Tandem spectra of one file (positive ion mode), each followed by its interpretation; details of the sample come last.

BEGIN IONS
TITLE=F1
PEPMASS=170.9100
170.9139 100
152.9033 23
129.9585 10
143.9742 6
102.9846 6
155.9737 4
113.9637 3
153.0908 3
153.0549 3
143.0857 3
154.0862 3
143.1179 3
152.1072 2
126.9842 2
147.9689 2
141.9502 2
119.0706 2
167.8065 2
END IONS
Likely inorganic or metal-containing ion. Estimated probability 0.80. RT 12.9 min.

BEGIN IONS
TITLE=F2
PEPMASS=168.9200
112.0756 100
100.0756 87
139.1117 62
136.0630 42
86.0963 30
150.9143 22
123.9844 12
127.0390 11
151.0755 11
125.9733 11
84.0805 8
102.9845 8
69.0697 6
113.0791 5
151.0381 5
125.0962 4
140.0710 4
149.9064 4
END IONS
Unknown. RT 13.1 min.

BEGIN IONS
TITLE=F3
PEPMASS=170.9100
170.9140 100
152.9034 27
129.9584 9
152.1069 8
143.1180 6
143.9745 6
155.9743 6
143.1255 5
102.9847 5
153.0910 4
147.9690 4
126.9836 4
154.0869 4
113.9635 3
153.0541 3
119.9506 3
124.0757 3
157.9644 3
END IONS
Likely inorganic or metal-containing ion. Estimated probability 0.80. RT 13.4 min.

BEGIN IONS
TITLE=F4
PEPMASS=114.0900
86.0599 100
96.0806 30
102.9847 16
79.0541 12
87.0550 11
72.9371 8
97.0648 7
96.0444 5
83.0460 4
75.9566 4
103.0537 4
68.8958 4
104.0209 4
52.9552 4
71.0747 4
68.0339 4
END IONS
Precursor loses H2O to 96.0806, C2H4 to 86.0599, H2O + NH3 to 79.0541. By mass alone: 96.0806 C6H10N+, 86.0599 C4H8NO+. RT 13.4 min.

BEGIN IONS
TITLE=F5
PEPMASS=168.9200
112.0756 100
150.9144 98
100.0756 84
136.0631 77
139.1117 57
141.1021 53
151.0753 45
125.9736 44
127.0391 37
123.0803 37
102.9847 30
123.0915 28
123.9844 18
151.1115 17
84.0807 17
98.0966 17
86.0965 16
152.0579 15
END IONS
No annotation. RT 13.7 min.

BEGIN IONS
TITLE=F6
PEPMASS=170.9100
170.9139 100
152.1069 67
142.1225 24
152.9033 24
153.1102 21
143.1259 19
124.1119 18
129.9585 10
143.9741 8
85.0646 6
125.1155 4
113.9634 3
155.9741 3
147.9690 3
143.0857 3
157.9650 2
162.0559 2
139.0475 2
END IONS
Likely inorganic or metal-containing ion. A better scan would help confirm this. Estimated probability 0.78. RT 14.0 min.

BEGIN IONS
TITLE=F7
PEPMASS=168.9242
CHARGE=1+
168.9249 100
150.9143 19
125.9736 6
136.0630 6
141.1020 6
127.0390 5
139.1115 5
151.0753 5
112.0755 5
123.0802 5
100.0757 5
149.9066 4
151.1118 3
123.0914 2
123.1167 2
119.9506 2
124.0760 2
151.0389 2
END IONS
Precursor loses H2O to 150.9143. RT 14.3 min.

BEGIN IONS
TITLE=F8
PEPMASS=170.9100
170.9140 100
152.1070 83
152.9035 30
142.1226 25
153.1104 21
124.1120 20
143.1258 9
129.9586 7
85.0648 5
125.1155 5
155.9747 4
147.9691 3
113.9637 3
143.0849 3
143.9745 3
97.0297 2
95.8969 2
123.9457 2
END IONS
Likely inorganic or metal-containing ion. A better scan would help confirm this. Estimated probability 0.78. RT 14.6 min.

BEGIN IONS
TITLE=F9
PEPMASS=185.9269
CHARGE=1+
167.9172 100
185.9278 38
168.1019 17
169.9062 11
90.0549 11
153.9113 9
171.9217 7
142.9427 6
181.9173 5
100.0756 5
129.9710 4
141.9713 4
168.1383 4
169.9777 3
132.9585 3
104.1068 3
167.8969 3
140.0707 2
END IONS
Likely inorganic or metal-containing ion. Estimated probability 0.80. RT 14.8 min.

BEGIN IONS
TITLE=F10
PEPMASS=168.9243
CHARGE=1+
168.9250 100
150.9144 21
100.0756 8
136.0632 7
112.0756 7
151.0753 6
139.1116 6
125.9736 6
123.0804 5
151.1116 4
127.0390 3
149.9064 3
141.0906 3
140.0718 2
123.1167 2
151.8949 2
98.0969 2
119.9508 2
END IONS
Precursor loses H2O to 150.9144. RT 14.9 min.

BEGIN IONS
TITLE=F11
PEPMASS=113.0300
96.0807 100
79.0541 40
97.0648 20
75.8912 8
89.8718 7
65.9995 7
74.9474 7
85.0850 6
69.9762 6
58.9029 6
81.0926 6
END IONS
No confident match or formula. RT 15.2 min.

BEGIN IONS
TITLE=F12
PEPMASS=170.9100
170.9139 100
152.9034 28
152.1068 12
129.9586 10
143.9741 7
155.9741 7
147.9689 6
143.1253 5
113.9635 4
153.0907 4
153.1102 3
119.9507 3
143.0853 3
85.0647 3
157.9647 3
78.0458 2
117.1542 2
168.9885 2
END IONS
Likely inorganic or metal-containing ion. Estimated probability 0.80. RT 15.2 min.

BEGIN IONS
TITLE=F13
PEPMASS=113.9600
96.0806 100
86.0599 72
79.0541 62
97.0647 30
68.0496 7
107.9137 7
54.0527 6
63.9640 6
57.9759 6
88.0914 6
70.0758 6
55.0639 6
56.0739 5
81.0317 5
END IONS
No annotation. RT 15.2 min.

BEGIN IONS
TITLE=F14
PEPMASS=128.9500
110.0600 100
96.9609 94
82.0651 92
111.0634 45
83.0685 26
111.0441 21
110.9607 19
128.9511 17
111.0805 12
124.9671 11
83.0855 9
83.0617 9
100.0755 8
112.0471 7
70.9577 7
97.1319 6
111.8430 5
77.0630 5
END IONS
Likely formula C2H2Cl2O2 ([M+H]+, ion C2H3Cl2O2+). Much of the strong signal is not assigned to this ion. RT 15.2 min.

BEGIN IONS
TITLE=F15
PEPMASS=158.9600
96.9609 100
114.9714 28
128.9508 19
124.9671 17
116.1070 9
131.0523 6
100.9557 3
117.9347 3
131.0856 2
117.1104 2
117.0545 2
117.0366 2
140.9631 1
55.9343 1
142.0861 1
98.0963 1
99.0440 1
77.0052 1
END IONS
Likely inorganic or metal-containing ion. Estimated probability 0.80. RT 15.2 min.

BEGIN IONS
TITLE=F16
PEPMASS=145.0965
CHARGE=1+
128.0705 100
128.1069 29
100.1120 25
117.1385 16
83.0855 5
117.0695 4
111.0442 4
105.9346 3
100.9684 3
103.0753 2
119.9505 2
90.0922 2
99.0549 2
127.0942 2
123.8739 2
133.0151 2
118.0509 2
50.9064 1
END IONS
[M+H]+ of C6H12N2O2; best candidate, uncertain: Adipamide, NC(=O)CCCCC(N)=O. Estimated probability 0.62. RT 15.3 min.
Annotated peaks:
- 128.0705 C6H10NO2+ (loss of NH3)
Ranked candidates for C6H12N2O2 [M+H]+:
- Adipamide, NC(=O)CCCCC(N)=O 0.62
- something else 0.38

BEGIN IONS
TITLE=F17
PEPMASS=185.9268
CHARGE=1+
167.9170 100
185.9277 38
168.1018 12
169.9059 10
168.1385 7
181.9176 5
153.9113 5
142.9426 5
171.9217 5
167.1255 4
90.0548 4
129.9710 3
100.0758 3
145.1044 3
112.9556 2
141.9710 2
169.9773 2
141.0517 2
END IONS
Likely inorganic or metal-containing ion. Estimated probability 0.80. RT 15.5 min.

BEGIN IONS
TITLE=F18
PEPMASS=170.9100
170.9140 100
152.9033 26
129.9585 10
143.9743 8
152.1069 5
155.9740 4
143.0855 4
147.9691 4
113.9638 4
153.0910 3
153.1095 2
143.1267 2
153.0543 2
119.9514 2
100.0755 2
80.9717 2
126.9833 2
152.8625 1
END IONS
Likely inorganic or metal-containing ion. Estimated probability 0.80. RT 15.8 min.

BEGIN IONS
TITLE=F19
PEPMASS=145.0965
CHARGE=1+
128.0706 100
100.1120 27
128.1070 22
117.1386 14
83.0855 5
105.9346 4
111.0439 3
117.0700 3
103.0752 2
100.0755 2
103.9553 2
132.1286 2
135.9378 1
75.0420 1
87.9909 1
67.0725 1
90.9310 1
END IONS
[M+H]+ of C6H12N2O2; best candidate, uncertain: Adipamide, NC(=O)CCCCC(N)=O. Estimated probability 0.63. RT 15.8 min.
Annotated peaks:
- 128.0706 C6H10NO2+ (loss of NH3)
Ranked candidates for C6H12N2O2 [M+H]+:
- Adipamide, NC(=O)CCCCC(N)=O 0.63
- something else 0.37

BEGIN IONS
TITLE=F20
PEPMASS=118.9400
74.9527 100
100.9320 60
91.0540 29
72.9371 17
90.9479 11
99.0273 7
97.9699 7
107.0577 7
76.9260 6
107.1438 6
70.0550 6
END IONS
Likely inorganic or metal-containing ion. Estimated probability 0.80. RT 15.9 min.

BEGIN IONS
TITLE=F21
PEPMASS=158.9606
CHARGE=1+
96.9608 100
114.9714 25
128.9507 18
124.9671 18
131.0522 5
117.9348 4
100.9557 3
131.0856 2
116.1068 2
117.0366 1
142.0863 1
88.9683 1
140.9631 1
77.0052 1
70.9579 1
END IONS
Likely inorganic or metal-containing ion. Estimated probability 0.80. RT 16.2 min.

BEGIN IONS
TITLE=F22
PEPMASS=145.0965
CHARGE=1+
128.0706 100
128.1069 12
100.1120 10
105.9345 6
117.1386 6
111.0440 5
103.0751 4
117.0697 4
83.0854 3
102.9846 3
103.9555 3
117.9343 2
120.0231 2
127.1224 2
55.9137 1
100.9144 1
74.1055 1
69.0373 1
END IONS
[M+H]+ of C6H12N2O2; best candidate, uncertain: Adipamide, NC(=O)CCCCC(N)=O. Estimated probability 0.62. RT 16.3 min.
Annotated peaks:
- 103.0751 C5H11O2+ (loss of CH2N2)
- 128.0706 C6H10NO2+ (loss of NH3)
Ranked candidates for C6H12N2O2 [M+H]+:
- Adipamide, NC(=O)CCCCC(N)=O 0.62
- something else 0.38

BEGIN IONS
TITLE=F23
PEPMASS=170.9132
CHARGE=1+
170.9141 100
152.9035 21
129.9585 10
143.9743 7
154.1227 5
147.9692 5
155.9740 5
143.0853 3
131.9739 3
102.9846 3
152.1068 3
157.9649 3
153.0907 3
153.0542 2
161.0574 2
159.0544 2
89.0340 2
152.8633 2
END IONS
Likely inorganic or metal-containing ion. Estimated probability 0.80. RT 16.4 min.

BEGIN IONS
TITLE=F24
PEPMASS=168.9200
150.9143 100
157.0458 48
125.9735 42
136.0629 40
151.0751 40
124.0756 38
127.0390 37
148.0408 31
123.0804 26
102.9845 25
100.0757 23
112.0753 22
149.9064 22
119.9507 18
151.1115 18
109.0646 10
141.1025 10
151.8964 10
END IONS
No annotation. RT 16.6 min.

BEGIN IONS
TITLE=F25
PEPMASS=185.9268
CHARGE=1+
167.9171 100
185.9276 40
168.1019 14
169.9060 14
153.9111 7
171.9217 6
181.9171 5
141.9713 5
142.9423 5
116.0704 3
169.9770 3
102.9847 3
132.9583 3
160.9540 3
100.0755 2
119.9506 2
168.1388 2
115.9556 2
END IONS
Likely inorganic or metal-containing ion. Estimated probability 0.80. RT 16.7 min.

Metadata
Source given for the study: environmental samples
Mass spectrometer: LTQ Orbitrap Velos Pro
Sample: health: hydraulic fracturing impacted; microcosm type: abiotic; time: day 0; treatment: DBNPA biocide; setting: Laurel stream; material: stream water
Project: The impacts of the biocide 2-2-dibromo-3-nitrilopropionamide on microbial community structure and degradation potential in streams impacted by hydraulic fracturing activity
